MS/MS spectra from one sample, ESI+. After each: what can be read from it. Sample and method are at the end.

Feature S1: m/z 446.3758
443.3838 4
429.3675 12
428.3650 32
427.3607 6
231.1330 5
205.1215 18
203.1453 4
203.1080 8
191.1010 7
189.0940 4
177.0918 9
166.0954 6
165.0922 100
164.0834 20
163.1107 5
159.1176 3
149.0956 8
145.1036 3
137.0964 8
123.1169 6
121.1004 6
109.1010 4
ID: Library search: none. Tentative formulas, best first: C27H48N3O2+, score 0.80; C25H53NO3P+, score 0.19. If right, neutral C27H47N3O2, [M+H]+. If C27H48N3O2+: fragments: 428.3650 C27H46N3O+, 205.1215 C13H17O2+, 203.1080 C13H15O2+, 177.0918 C11H13O2+, 165.0922 C10H13O2+, 149.0956 C10H13O+, 137.0964 C9H13O+, 123.1169 C9H15+, 121.1004 C9H13+, 109.1010 C8H13+. Precursor loses H2O to 428.3650. Elutes at 565 s.

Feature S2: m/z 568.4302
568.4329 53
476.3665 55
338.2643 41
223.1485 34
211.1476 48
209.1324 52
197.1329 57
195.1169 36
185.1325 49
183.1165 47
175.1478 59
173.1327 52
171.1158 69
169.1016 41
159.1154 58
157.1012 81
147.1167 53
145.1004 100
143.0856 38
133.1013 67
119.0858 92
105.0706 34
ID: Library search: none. No confident formula. Low-mass fragments fit 173.1327 C13H17+, 169.1016 C13H13+, 157.1012 C12H13+, 147.1167 C11H15+, 143.0856 C11H11+, 133.1013 C10H13+, 119.0858 C9H11+, 105.0706 C8H9+. Elutes at 577 s.

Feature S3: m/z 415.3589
415.3588 100 "precursor"
398.3529 9
397.3488 30 "C28H45O+ (H2O lost)"
379.3371 12 "C28H43+ (2 H2O lost)"
271.2042 5 "C19H27O+"
175.1131 18
173.1327 5 "C13H17+"
171.1161 5 "C13H15+"
161.0975 6
159.1170 12 "C12H15+"
157.1009 8 "C12H13+"
149.0962 6 "C10H13O+"
147.1186 8
145.1023 6 "C11H13+"
135.1169 5 "C10H15+"
133.1016 6 "C10H13+"
131.0859 5 "C10H11+"
123.1155 5
121.1007 5 "C9H13+"
109.1012 6 "C8H13+"
107.0861 5 "C8H11+"
95.0860 8 "C7H11+"
ID: C28H47O2+; most likely C28H46O2 as [M+H]+. No structure assigned. Likely class: Steroids and steroid derivatives. (p = 0.82). Elutes at 578 s.
Ranked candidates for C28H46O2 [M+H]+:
CC(C)C(C)CCC(C)C1CCC2C3C(C=O)=C4CC(O)CCC4(C)C3CCC12C 0.17
7-Ketocampesterol, CC(C)C(C)CCC(C)C1CCC2C3C(=O)C=C4CC(O)CCC4(C)C3CCC12C 0.12
CCC(CCCC1CCC2C3C(=O)C=C4CC(O)CCC4(C)C3CCC12C)C(C)C 0.03
other 0.68

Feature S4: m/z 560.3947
560.3952 100 "precursor"
558.4011 4
557.4329 4
501.3795 10
500.3731 21
449.2687 5
448.2689 17 "C23H39NNaO6+"
388.2462 10 "C21H35NNaO4+"
305.1727 5
254.1383 10 "C13H20NO4+"
252.1232 4 "C13H18NO4+"
236.1301 15
208.1329 4 "C12H18NO2+"
ID: C31H55NNaO6+; most likely C31H55NO6 as [M+Na]+. No structure assigned. (p = 0.80). Elutes at 579 s.

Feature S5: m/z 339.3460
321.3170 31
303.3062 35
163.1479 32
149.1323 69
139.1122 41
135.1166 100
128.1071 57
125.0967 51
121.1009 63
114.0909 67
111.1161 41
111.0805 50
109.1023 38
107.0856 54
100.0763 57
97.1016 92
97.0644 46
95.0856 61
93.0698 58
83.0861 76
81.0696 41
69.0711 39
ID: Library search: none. No confident formula. Low-mass fragments fit 135.1166 C10H15+, 125.0967 C8H13O+, 121.1009 C9H13+, 111.1161 C8H15+, 109.1023 C8H13+, 107.0856 C8H11+, 100.0763 C5H10NO+, 97.1016 C7H13+, 95.0856 C7H11+, 93.0698 C7H9+, 83.0861 C6H11+, 81.0696 C6H9+. Elutes at 582 s.

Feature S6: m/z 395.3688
395.3684 89 "precursor"
241.1952 15 "C18H25+"
213.1646 20 "C16H21+"
199.1490 26 "C15H19+"
185.1327 19 "C14H17+"
173.1321 30 "C13H17+"
161.1333 22 "C12H17+"
159.1173 100 "C12H15+"
157.1015 25 "C12H13+"
149.0233 19
147.1163 58 "C11H15+"
145.1012 100 "C11H13+"
143.0855 14 "C11H11+"
133.1012 52 "C10H13+"
131.0851 32 "C10H11+"
123.1159 14 "C9H15+"
119.0848 19 "C9H11+"
117.0697 21 "C9H9+"
109.1011 23 "C8H13+"
107.0859 18 "C8H11+"
105.0700 24 "C8H9+"
95.0858 28 "C7H11+"
ID: Best ion formula, uncertain: C29H47+. (p = 0.88). Elutes at 582 s.
Ranked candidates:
Ikshusterol, CCC(CCC(C)C1CCC2C3C(O)C=C4CC(O)CCC4(C)C3CCC12C)C(C)C as [M+H-2H2O]+ 0.19
Stigmast-4-ene-3,6-diol, CCC(CCC(C)C1CCC2C3CC(O)C4=CC(O)CCC4(C)C3CCC12C)C(C)C as [M+H-2H2O]+ 0.04
CCC(CCC(C)C1CCC2C3C=CC4=CC=CCC4(C)C3CCC12C)C(C)C as [M+H]+ 0.04
other 0.73

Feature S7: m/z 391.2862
213.1654 6
199.1455 4
185.1321 11 "C14H17+"
173.1310 6
161.1332 6 "C12H17+"
159.1156 24
157.1009 7 "C12H13+"
150.0262 9
149.0229 100 "C8H5O3+"
147.1174 13 "C11H15+"
145.1005 29 "C11H13+"
133.0993 7
131.0864 8 "C10H11+"
119.0853 4
117.0732 7
109.1039 5
107.0854 7 "C8H11+"
105.0678 8
95.0844 5 "C7H11+"
91.0558 9
ID: C24H39O4+; most likely C24H38O4 as [M+H]+. No structure assigned. Likely class: Steroids and steroid derivatives. (p = 0.87). Elutes at 584 s.
Ranked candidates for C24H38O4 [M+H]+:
3beta,19-Dihydroxychol-5-en-24-oic Acid, CC(CCC(=O)O)C1CCC2C3CC=C4CC(O)CCC4(CO)C3CCC12C 0.05
CC(=O)OC1CCC2(C)C(C1)CC(C)C1C2CCC2(C)C(OC(C)=O)CCC12 0.05
CCC(=O)OC1CCC2C(CCC3C2CCC2(C)C(OC(=O)CC)CCC32)C1 (in silico) 0.03
other 0.87

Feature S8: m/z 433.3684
295.3031 16
205.1219 10 "C13H17O2+"
192.1133 16 "C12H16O2+•"
191.1065 100 "C12H15O2+"
190.0996 6
189.0915 17 "C12H13O2+"
177.0921 7 "C11H13O2+"
173.0998 7
165.0844 9
164.0825 41 "C10H12O2+•"
152.0804 29
151.0755 76 "C9H11O2+"
149.0944 5
145.0986 6
135.0817 10
123.1171 7 "C9H15+"
122.0690 5
109.1039 5
ID: Best ion formula, uncertain: C28H49O3+. Likely class: Prenol lipids. (p = 0.62). Elutes at 587 s.
Ranked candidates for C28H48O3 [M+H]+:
13'-Hydroxy-gamma-tocopherol, Cc1c(O)cc2c(c1C)OC(C)(CCCC(C)CCCC(C)CCCC(C)CO)CC2 0.10
Cc1c(O)cc2c(c1C)OC(C)(CCCC(C)CCCC(C)CCCC(C)C)C(O)C2 (in silico) 0.03
Cc1cc(O)c(C)c2c1OC(C)(CCCC(C)CCCC(C)CCCC(C)CO)CC2 (in silico) 0.03
other 0.84

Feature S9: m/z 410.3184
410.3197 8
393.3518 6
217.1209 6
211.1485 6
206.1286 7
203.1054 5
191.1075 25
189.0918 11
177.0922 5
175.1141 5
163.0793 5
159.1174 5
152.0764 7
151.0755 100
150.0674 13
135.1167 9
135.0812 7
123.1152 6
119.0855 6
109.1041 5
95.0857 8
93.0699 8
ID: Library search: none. No confident formula. Low-mass fragments fit 135.1167 C10H15+, 135.0812 C9H11O+, 119.0855 C9H11+, 95.0857 C7H11+, 93.0699 C7H9+. Elutes at 589 s.

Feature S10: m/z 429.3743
429.3745 100 "precursor"
412.3666 8
411.3638 24 "C29H47O+ (H2O lost)"
394.3578 4
393.3530 11 "C29H45+ (2 H2O lost)"
253.1954 4
175.1119 14 "C12H15O+"
173.1333 4 "C13H17+"
163.1112 4 "C11H15O+"
159.1166 9 "C12H15+"
157.1009 7 "C12H13+"
149.1325 4 "C11H17+"
147.1165 6 "C11H15+"
145.1003 5 "C11H13+"
135.1170 5 "C10H15+"
133.1003 5 "C10H13+"
123.1171 4 "C9H15+"
121.1014 3 "C9H13+"
119.0858 3 "C9H11+"
109.1012 5 "C8H13+"
107.0855 4 "C8H11+"
95.0858 7 "C7H11+"
ID: Tentatively CCC(CCC(C)C1CCC2C3C(=O)C=C4CC(O)CCC4(C)C3CCC12C)C(C)C or a related isomer (C29H48O2, [M+H]+). Likely class: Steroids and steroid derivatives. (p = 0.51). Elutes at 592 s.
Ranked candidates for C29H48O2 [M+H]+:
CCC(CCC(C)C1CCC2C3C(=O)C=C4CC(O)CCC4(C)C3CCC12C)C(C)C 0.24
6alpha-hydroxystigmast-4-en-3-one, CCC(CCC(C)C1CCC2C3CC(O)C4=CC(=O)CCC4(C)C3CCC12C)C(C)C 0.10
CCC(CCC(C)C1CCC2C3C(C=O)=C4CC(O)CCC4(C)C3CCC12C)C(C)C 0.05
other 0.61

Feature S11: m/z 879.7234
536.5020 3
470.3715 9
469.3662 34
453.3654 6
452.3604 26
451.3582 100 "C31H47O2+"
429.3748 2
282.2755 2
264.2703 4
ID: Best ion formula, uncertain: C58H96NaO4+. Likely class: Steroids and steroid derivatives. (p = 0.88). Elutes at 592 s.

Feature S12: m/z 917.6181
732.4191 9
731.4195 15 "C44H59O9+"
693.3644 11 "C40H53O10+"
676.3546 8
675.3562 17 "C40H51O9+"
638.3065 7
637.3008 20 "C36H45O10+"
620.2946 7
619.2935 15 "C36H43O9+"
583.3627 11 "C35H51O7+"
582.2442 11
581.2398 33 "C32H37O10+"
564.2316 7
563.2279 22 "C32H35O9+"
528.3058 41
527.3016 100 "C31H43O7+"
472.2425 26
471.2397 83 "C27H35O7+"
416.1801 27
415.1770 97 "C23H27O7+"
259.1711 7 "C17H23O2+"
219.1731 13 "C15H23O+"
ID: Tentatively CC(C)(C)c1cc(CCC(=O)OCC(CO)(COC(=O)CCc2cc(C(C)(C)C)c(O)c(C(C)(C)C)c2)COC(=O)CCc2cc(C(C)(C)C)c(O)c(C(C)(C)C)c2)cc(C(C)(C)C)c1O (C56H84O10, [M+H]+). A better scan would help confirm this. (p = 0.60). Elutes at 606 s.
Ranked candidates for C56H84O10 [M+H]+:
CC(C)(C)c1cc(CCC(=O)OCC(CO)(COC(=O)CCc2cc(C(C)(C)C)c(O)c(C(C)(C)C)c2)COC(=O)CCc2cc(C(C)(C)C)c(O)c(C(C)(C)C)c2)cc(C(C)(C)C)c1O 0.60
other 0.40

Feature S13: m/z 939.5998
939.5975 100 "precursor"
937.5789 2
732.4229 1
661.4108 2
528.3119 1 "C31H44O7+•"
519.4016 3
472.2429 2
415.1717 2
ID: Tentatively CC(C)(C)c1cc(CCC(=O)OCC(CO)(COC(=O)CCc2cc(C(C)(C)C)c(O)c(C(C)(C)C)c2)COC(=O)CCc2cc(C(C)(C)C)c(O)c(C(C)(C)C)c2)cc(C(C)(C)C)c1O (C56H84O10, [M+Na]+). Another ion of the same compound would help confirm this. (p = 0.58). Elutes at 607 s.

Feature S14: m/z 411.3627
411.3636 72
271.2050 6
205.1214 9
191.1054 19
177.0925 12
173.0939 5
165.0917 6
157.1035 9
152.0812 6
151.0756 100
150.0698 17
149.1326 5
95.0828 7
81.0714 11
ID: Best ion formula, uncertain: C29H47O+. Another ion of the same compound would help confirm this. Much of the strong signal is not assigned to this ion. Elutes at 623 s.

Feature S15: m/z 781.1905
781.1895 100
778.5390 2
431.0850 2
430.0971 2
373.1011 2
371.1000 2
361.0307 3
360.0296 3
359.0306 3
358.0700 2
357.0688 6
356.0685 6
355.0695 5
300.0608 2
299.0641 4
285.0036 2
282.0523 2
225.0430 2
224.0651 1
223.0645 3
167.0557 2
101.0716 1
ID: Reads as siloxane background ion. (p = 0.95). Elutes at 628 s.

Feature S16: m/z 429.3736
429.3745 12 "precursor"
233.1530 5 "C15H21O2+"
219.1380 10 "C14H19O2+"
205.1221 19 "C13H17O2+"
203.1074 4
191.1068 17 "C12H15O2+"
187.1123 3
179.1071 4
177.0912 17 "C11H13O2+"
175.1107 5 "C12H15O+"
173.1321 4
167.0700 15
166.0939 11
165.0906 100 "C10H13O2+"
165.0554 4
163.1122 13 "C11H15O+"
151.0751 9 "C9H11O2+"
149.0960 15 "C10H13O+"
139.0750 3
137.0962 5 "C9H13O+"
137.0594 3
135.0804 6 "C9H11O+"
ID: Best ion formula, uncertain: C29H49O2+. (p = 0.58). Elutes at 637 s.
Ranked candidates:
Cc1c(C)c2c(c(C)c1O)C=CC(C)(CCCC(C)CCCC(C)CCCC(C)C)O2 as [M+H]+ 0.30
Tocopherylquinone, CC1=C(C)C(=O)C(CCC(C)(O)CCCC(C)CCCC(C)CCCC(C)C)=C(C)C1=O as [M+H-H2O]+ 0.07
other 0.63

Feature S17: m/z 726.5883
724.5814 5
723.5779 7
710.5767 2
709.5824 5
708.5804 11 "C42H78NO7+ (H2O lost)"
666.5322 2
627.5405 4
605.5548 3
547.5287 7
546.5251 19 "C36H68NO2+"
530.5319 4
528.5183 7
516.5130 2
452.3382 2
284.2936 4
281.2641 2
280.2640 18 "C18H34NO+"
264.2583 3
263.2573 21
262.2532 100 "C18H32N+"
250.2525 9 "C17H32N+"
ID: Tentatively the lipid HexCer 36:2;O2 (C42H79NO8, [M+H]+). (p = 0.64). Elutes at 640 s.

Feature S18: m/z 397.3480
397.3460 100 "precursor"
395.3288 5
261.2577 9 "C19H33+"
227.1797 5 "C17H23+"
175.1106 16 "C12H15O+"
163.1478 12 "C12H19+"
163.1119 9 "C11H15O+"
161.0952 12 "C11H13O+"
149.0979 5
147.1181 6
145.0998 10
143.0831 6
135.1163 12 "C10H15+"
131.0835 8
129.0680 5
123.1154 8
121.1020 13 "C9H13+"
109.1036 5
105.0689 6 "C8H9+"
97.1007 6 "C7H13+"
83.0832 5
81.0716 8
ID: C28H45O+; most likely C28H44O as [M+H]+. No structure assigned. (p = 0.74). Elutes at 646 s.
Ranked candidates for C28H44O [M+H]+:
CC(C)C(C)CCC(C)C1CCC2C3C=CC4=CC(=O)CCC4(C)C3CCC12C (in silico) 0.08
CCC(C)CCCC(C)C1CCC2C3=CCC4=CC(=O)CCC4(C)C3CCC21C 0.07
campesta-3,5-dien-7-one, CC(C)C(C)CCC(C)C1CCC2C3C(=O)C=C4C=CCCC4(C)C3CCC12C 0.06
other 0.79

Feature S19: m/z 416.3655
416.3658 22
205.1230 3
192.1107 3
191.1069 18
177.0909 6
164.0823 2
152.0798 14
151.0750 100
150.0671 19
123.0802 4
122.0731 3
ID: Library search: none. Tentative formulas, best first: C26H46N3O+, score 0.25. Elutes at 647 s.

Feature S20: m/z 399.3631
399.3618 81 "precursor"
382.3517 7
381.3458 9
217.1600 7 "C15H21O+"
177.1291 8
173.1334 7 "C13H17+"
163.1480 9 "C12H19+"
163.1127 8 "C11H15O+"
159.1176 17 "C12H15+"
149.1349 7
147.1149 10
145.1012 8 "C11H13+"
137.1314 9 "C10H17+"
135.1154 10
123.1173 9 "C9H15+"
123.0793 23
109.0652 100 "C7H9O+"
107.0834 7
98.0694 7
97.0650 68 "C6H9O+"
93.0698 7 "C7H9+"
81.0706 10 "C6H9+"
ID: Tentatively campest-4-en-3-one, CC(C)C(C)CCC(C)C1CCC2C3CCC4=CC(=O)CCC4(C)C3CCC12C (C28H46O, [M+H]+). Likely class: Steroids and steroid derivatives. (p = 0.67). Elutes at 657 s.
Ranked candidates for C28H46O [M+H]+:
campest-4-en-3-one, CC(C)C(C)CCC(C)C1CCC2C3CCC4=CC(=O)CCC4(C)C3CCC12C 0.67
CCC(C)CCCC(C)C1CCC2C3CCC4=CC(=O)CCC4(C)C3CCC12C 0.03
other 0.30

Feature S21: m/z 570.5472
570.5452 12 "precursor"
567.4515 6
554.5434 7
553.5392 45
552.5358 100 "C35H70NO3+ (H2O lost)"
535.5326 15
534.5260 40 "C35H68NO2+ (2 H2O lost)"
516.5209 5
430.3805 6
429.3771 16
326.3074 8 "C20H40NO2+"
310.2793 6
302.3102 11
285.2993 18
284.2939 85 "C18H38NO+"
268.2669 12
267.2863 14
266.2843 29 "C18H36N+"
254.2857 13 "C17H36N+"
251.2390 6
165.0923 7
95.0840 4
ID: Tentatively the lipid Cer 35:0;O3 (C35H71NO4, [M+H]+). (p = 0.51). Elutes at 664 s.

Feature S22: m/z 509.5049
327.3369 4 "C20H43N2O+"
311.3145 7
310.3121 22 "C20H40NO+"
299.3043 9 "C18H39N2O+"
283.2820 20
282.2792 100 "C18H36NO+"
281.2937 12 "C18H37N2+"
272.2784 7
271.2768 11
255.2504 17
254.2477 84 "C16H32NO+"
253.2612 19
243.2462 6
227.2176 7
226.2195 21
225.2315 5 "C14H29N2+"
ID: Tentatively N-[2-(tetradecanoylamino)ethyl]hexadecanamide, CCCCCCCCCCCCCCCC(=O)NCCNC(=O)CCCCCCCCCCCCC or a related isomer (C32H64N2O2, [M+H]+). Likely class: Fatty Acyls. (p = 0.50). Elutes at 665 s.
Ranked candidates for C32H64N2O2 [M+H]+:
N-[2-(tetradecanoylamino)ethyl]hexadecanamide, CCCCCCCCCCCCCCCC(=O)NCCNC(=O)CCCCCCCCCCCCC 0.50
other 0.50

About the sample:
Sample origin: Homo sapiens
Instrument: maXis
Study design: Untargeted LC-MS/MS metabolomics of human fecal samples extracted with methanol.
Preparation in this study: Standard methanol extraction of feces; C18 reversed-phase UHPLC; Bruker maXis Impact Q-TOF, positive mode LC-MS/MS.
Sample metadata: method: C18 RP-UHPLC, positive mode, maXis Impact; material: feces; extract: methanol
Project: DDW fecal samples
